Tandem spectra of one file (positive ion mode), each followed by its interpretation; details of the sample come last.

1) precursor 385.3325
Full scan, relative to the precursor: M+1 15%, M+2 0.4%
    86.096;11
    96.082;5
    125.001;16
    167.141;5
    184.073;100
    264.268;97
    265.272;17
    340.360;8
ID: Reads as multiply charged ion. This ion alone may not settle the call. (p = 0.90). RT = 10.6 min CE 15.

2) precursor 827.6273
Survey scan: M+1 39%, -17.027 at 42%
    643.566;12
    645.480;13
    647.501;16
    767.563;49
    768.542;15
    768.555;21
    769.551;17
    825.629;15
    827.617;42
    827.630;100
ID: Tentatively the lipid PC 38:4 (C46H84NO8P, [M+NH4]+). (p = 0.58). RT = 11.3 min CE 15.
Peak formulas, by exact mass: 827.630 C46H88N2O8P+ precursor; 769.551 C42H78N2O8P+ (loss of C4H10); 768.555 C43H79NO8P+ (loss of C3H9N); 767.563 C44H80O8P+ (loss of C2H8N2); 645.480 C36H70O7P+ (loss of C10H18N2O)

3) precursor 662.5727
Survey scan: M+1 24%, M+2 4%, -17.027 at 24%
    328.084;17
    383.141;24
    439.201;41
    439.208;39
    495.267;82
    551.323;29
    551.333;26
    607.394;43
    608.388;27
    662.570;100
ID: Tentative composition C41H76NO5+. Much of the strong signal is not assigned to this ion. RT = 12.6 min CE 15.

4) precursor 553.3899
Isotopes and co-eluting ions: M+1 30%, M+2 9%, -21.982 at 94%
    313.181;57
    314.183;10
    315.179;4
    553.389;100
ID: Ion C30H58NaO5S+, likely [M+Na]+ of C30H58O5S; structure open. (p = 0.71). RT = 11.0 min CE 15.
Ranked candidates for C30H58O5S [M+Na]+: Didodecyl 3,3'-sulphinylbispropionate, CCCCCCCCCCCCOC(=O)CC[S+]([O-])CCC(=O)OCCCCCCCCCCCC: 0.37; none of these: 0.63

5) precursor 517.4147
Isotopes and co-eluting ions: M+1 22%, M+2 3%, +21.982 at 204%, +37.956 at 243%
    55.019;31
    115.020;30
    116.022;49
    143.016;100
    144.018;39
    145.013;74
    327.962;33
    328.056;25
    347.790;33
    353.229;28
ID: Not annotated. RT = 12.3 min CE 15.

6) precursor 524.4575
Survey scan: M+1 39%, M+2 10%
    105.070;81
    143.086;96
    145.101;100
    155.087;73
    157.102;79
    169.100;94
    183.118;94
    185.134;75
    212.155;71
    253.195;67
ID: Not annotated. RT = 11.7 min CE 15.

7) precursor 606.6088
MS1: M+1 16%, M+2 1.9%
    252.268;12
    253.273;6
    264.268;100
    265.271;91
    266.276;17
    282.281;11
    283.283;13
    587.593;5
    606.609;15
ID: Tentatively the lipid Cer 40:1;O2 (C40H79NO3, [M+H-H2O]+). The selected precursor is its M+2 isotope peak. (p = 0.50). RT = 12.6 min CE 15.

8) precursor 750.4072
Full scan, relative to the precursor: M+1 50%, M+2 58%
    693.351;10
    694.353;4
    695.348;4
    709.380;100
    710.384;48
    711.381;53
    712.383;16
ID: Tentative formulas, best first: C32H65NO16P+ (97% of fragment height). RT = 10.9 min CE 15.

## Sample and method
Acquired on: Waters SYNAPT G2-S
